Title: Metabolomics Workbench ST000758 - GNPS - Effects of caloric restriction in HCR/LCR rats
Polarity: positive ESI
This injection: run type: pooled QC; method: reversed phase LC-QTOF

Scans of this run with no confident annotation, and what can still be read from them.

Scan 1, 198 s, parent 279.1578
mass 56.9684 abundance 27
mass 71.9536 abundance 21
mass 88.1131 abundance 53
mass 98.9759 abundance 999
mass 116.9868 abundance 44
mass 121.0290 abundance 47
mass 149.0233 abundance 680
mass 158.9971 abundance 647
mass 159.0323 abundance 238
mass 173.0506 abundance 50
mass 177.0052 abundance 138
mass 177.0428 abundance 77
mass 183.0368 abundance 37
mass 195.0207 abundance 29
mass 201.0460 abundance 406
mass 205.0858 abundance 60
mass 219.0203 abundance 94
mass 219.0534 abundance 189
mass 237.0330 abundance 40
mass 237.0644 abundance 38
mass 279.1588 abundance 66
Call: Probably not a sample metabolite as such: calcium adduct ion, CaC10H27N2O4+. Confidence 0.73.

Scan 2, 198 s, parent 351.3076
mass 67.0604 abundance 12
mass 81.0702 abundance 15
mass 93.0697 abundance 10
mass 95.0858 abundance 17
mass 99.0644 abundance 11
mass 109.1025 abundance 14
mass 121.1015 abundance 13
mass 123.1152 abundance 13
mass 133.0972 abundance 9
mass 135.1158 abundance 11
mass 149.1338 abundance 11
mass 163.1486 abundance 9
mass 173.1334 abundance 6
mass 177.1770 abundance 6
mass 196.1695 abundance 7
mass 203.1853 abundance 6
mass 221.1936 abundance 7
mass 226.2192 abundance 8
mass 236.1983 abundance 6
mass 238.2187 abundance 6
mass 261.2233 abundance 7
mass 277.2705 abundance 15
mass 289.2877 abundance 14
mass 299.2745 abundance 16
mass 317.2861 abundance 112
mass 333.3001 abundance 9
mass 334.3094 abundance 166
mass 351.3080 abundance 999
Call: Small ions: 163.1486 C12H19+, 121.1015 C9H13+, 95.0858 C7H11+, 93.0697 C7H9+, 81.0702 C6H9+.

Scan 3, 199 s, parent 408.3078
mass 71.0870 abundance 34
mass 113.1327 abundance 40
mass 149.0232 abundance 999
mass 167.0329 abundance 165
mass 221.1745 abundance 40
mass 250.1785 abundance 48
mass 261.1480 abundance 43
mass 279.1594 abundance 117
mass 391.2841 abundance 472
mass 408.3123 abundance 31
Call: C24H42NO4+; most likely C24H38O4 as [M+NH4]+. No structure assigned. Likely class: Benzene and substituted derivatives. Confidence 0.87.
Candidates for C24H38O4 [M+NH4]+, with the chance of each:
- Bis(2-ethylhexyl) terephthalate, CCCCC(CC)COC(=O)c1ccc(C(=O)OCC(CC)CCCC)cc1, p=30%
- bis(2-ethylhexyl) benzene-1,3-dicarboxylate, CCCCC(CC)COC(=O)c1cccc(C(=O)OCC(CC)CCCC)c1, p=9%
- dioctyl benzene-1,4-dicarboxylate, CCCCCCCCOC(=O)c1ccc(C(=O)OCCCCCCCC)cc1, p=6%
- bis(6-methylheptyl) benzene-1,3-dicarboxylate, CC(C)CCCCCOC(=O)c1cccc(C(=O)OCCCCCC(C)C)c1, p=4%
- dioctyl benzene-1,3-dicarboxylate, CCCCCCCCOC(=O)c1cccc(C(=O)OCCCCCCCC)c1, p=4%
- none of these, p=47%
Peak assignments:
- 113.1327 = C8H17+
- 149.0232 = C8H5O3+
- 167.0329 = C8H7O4+
- 279.1594 = C16H23O4+
- 391.2841 = C24H39O4+
- 408.3123 = precursor

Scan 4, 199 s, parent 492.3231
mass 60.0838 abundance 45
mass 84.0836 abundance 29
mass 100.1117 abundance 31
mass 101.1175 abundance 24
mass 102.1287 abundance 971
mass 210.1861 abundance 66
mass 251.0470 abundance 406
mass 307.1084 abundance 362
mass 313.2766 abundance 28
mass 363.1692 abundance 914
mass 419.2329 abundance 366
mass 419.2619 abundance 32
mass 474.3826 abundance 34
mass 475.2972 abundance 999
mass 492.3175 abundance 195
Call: Ion formula C28H47NO4P+; adduct and structure open. This scan alone may not settle the call. Confidence 0.92.
Peak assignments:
- 210.1861 = C13H24NO+
- 251.0470 = C12H12O4P+
- 307.1084 = C16H20O4P+
- 419.2329 = C24H36O4P+
- 475.2972 = C28H44O4P+

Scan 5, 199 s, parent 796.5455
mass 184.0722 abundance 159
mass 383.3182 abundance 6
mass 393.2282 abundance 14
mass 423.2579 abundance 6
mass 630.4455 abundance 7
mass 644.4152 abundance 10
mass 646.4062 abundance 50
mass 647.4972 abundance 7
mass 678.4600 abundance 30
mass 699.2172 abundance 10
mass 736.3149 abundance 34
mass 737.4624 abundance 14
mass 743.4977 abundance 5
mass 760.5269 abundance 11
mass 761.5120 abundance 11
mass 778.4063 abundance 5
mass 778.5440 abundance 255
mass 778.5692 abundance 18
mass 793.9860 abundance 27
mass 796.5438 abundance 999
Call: C44H79NO9P+; most likely C44H78NO9P as [M+H]+. No structure assigned. Confidence 0.78.
Peak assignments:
- 184.0722 = C5H15NO4P+
- 393.2282 = C22H33O6+
- 646.4062 = C33H61NO9P+
- 760.5269 = C44H75NO7P+
- 761.5120 = C44H74O8P+
- 778.5440 = C44H77NO8P+
- 796.5438 = precursor

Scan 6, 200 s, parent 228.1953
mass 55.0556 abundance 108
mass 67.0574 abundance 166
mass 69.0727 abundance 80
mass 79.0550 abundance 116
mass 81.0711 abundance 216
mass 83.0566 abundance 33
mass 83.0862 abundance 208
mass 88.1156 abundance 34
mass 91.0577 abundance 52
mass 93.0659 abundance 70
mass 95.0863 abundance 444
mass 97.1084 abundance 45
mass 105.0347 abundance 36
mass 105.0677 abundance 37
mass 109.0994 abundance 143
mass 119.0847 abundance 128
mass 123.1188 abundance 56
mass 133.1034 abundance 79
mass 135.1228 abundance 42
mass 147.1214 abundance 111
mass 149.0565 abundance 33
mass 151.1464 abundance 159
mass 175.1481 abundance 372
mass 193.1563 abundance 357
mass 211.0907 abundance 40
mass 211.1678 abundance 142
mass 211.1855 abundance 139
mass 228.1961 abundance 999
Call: Ion formula C13H26NO2+; adduct and structure open. This scan alone may not settle the call.

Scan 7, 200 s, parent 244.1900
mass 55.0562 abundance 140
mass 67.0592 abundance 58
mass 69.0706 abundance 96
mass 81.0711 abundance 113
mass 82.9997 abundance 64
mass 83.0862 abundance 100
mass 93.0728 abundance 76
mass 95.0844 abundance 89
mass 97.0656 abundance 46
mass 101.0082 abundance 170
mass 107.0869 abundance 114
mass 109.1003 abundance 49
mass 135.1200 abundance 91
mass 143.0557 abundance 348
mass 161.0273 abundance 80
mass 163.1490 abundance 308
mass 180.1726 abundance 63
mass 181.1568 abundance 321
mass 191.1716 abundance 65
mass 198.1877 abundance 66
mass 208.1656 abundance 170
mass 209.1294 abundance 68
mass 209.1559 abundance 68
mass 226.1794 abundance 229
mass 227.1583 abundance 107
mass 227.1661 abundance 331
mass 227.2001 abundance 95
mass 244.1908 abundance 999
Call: Ion formula C13H26NO3+; adduct and structure open. This scan alone may not settle the call.

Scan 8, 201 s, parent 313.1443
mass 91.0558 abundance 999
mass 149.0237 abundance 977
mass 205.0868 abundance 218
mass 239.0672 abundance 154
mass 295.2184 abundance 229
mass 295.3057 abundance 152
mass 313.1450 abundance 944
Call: Ion formula probably C19H21O4+. This scan alone may not settle the call.

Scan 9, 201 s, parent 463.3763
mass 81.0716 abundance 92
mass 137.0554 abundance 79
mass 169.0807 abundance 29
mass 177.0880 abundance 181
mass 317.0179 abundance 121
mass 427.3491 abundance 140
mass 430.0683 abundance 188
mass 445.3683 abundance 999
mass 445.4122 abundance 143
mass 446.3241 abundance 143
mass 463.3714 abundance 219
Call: Ion formula probably C29H51O4+. Confidence 0.63.
Candidates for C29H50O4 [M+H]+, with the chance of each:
- Alpha-Tocospiro A, CC(=O)C1(O)C(C)=C(C)C(=O)C12CCC(C)(CCCC(C)CCCC(C)CCCC(C)C)O2, p=38%
- (3beta,22R,23R,24S)-3,22,23-Trihydroxystigmastan-6-one, CCC(C(C)C)C(O)C(O)C(C)C1CCC2C3CC(=O)C4CC(O)CCC4(C)C3CCC12C, p=4%
- CC1=C2CCC(C)(CCCC(C)CCCC(C)CCCC(C)C)OC23OC3(C)C(C)(O)C1=O, p=3%
- none of these, p=55%
Peak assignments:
- 445.3683 = C29H49O3+

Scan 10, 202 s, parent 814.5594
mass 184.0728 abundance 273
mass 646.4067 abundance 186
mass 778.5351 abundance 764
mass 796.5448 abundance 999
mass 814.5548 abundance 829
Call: A weak lead: PC O-36:5;O3, C44H80NO10P, [M+H]+. Confidence 0.58.
Peak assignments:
- 184.0728 = C5H15NO4P+
- 646.4067 = C33H61NO9P+
- 778.5351 = C44H77NO8P+
- 796.5448 = C44H79NO9P+
- 814.5548 = precursor

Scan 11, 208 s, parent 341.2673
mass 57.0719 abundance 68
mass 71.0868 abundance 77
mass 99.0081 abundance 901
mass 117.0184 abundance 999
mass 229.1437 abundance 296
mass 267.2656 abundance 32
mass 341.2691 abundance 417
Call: Likely Bis(2-ethylhexyl), CCCCC(CC)COC(=O)C=CC(=O)OCC(CC)CCCC (C20H36O4, [M+H]+). Likely class: Fatty Acyls. Confidence 0.80.
Candidates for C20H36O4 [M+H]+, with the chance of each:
- Bis(2-ethylhexyl), CCCCC(CC)COC(=O)C=CC(=O)OCC(CC)CCCC, p=80%
- none of these, p=20%
Peak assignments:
- 99.0081 = C4H3O3+
- 117.0184 = C4H5O4+
- 229.1437 = C12H21O4+ (piece *OC(=O)C=CC(=O)OCC(CC)CCCC)
- 341.2691 = precursor

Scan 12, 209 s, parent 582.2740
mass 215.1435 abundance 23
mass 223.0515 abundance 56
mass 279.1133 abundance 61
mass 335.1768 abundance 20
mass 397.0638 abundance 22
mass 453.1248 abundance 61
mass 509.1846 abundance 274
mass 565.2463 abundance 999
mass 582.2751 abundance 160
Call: Ion formula probably C29H46NO7P2+. Confidence 0.59.
Peak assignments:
- 223.0515 = C11H12O3P+
- 453.1248 = C21H27O7P2+
- 509.1846 = C25H35O7P2+
- 565.2463 = C29H43O7P2+
- 582.2751 = precursor

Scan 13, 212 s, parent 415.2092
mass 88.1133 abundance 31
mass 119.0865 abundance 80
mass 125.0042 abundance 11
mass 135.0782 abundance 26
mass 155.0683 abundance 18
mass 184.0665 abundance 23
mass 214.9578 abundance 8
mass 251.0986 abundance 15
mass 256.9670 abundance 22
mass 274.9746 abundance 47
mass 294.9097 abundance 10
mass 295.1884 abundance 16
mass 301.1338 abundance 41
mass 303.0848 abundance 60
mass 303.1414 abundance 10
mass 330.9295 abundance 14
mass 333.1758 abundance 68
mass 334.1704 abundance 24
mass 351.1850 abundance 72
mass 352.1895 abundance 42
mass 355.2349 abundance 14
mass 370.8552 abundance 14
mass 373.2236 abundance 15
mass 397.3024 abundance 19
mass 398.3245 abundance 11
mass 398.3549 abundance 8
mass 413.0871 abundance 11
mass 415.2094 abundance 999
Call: Ion formula probably C22H32NaO6+. This scan alone may not settle the call.

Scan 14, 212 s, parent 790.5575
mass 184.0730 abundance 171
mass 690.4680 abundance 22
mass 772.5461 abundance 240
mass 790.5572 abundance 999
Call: Ion formula probably C42H81NO10P+. Confidence 0.90.
Peak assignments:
- 184.0730 = C5H15NO4P+
- 690.4680 = C36H69NO9P+
- 772.5461 = C42H79NO9P+
- 790.5572 = precursor

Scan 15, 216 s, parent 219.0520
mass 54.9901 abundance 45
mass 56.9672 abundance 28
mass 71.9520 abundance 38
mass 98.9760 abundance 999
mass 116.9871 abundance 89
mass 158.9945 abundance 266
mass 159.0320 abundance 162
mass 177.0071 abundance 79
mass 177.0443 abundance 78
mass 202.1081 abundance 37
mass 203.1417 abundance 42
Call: Reads as metal adduct ion. Confidence 0.60.

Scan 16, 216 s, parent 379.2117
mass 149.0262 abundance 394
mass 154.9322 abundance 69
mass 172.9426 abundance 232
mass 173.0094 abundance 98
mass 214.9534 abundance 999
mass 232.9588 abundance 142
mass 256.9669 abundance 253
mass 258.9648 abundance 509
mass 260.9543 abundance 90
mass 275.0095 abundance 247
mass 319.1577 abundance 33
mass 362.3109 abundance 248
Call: Ion formula probably C21H31O6+. This ion alone may not settle the call. Much of the strong signal is not assigned to this ion.

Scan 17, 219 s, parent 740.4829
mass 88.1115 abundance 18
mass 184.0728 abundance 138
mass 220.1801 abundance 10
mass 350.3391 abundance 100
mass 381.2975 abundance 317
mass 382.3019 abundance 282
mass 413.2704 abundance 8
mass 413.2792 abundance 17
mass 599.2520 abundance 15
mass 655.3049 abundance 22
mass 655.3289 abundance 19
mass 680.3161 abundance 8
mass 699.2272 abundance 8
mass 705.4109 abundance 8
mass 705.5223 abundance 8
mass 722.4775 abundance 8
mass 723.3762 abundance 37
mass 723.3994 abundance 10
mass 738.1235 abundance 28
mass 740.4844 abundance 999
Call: A weak lead: PS O-32:2, C38H72NO9P, [M+Na]+. This ion alone may not settle the call. Confidence 0.60.
Peak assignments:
- 88.1115 = C5H14N+
- 350.3391 = C21H45NNaO+
- 740.4844 = precursor

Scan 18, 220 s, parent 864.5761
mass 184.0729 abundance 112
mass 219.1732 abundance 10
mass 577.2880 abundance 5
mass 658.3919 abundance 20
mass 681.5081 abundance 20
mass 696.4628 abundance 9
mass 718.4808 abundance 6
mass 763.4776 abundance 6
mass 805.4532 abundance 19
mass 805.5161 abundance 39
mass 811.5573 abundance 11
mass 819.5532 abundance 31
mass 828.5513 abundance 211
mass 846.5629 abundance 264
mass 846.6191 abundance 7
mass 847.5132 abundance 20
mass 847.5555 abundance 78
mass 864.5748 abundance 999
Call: Precursor loses NH3 to 847.5555, CH3NO to 819.5532.

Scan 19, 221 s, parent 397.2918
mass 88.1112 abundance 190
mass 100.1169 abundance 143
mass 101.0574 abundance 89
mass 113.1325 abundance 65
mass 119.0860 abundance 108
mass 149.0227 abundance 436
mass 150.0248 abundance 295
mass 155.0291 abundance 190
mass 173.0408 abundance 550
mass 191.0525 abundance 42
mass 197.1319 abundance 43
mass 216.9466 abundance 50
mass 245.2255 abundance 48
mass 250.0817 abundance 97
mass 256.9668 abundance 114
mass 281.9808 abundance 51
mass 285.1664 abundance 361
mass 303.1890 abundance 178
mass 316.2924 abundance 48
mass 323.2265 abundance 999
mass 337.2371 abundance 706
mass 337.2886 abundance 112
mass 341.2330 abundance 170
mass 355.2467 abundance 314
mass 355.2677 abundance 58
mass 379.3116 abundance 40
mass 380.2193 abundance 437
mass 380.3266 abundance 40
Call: Precursor loses C3H6 to 355.2467. Small ions: 119.0860 C9H11+, 113.1325 C8H17+, 88.1112 C5H14N+.
